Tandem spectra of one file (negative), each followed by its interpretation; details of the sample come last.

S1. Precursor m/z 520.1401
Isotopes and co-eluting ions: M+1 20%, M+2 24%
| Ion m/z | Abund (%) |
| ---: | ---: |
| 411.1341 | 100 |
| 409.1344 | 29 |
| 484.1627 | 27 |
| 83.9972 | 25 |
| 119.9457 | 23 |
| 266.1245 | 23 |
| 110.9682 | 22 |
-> Mass differences fit HCl to 484.1627. Ranked ion formulas (unconfirmed): C29H22ClF3N3O- 0.33. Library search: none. Eluted at 1198 s. CE 25.

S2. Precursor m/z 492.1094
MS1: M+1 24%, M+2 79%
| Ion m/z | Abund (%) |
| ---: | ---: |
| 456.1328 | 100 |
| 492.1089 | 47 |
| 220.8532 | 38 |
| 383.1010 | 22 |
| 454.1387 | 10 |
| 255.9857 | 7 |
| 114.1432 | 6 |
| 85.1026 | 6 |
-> Mass differences fit HCl to 456.1328. No confident formula. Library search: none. Eluted at 1195 s. CE 25.

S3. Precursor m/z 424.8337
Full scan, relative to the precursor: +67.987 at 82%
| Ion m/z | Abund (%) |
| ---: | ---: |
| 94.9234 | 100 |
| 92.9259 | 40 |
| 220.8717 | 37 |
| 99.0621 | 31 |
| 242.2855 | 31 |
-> Reads as inorganic or metal-containing ion. Eluted at 1191 s. CE 25.

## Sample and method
Species: Homo sapiens
Instrument: Thermo Q Exactive Orbitrap
Sample: blank injection
Medium: DMEM with 10% fetal bovine serum
Genotype: control shRNA (shNC)
Extract: methanol-chloroform lipid extraction
Strain: RCC4
Material: renal cancer cells
Method: negative ion mode
Dataset: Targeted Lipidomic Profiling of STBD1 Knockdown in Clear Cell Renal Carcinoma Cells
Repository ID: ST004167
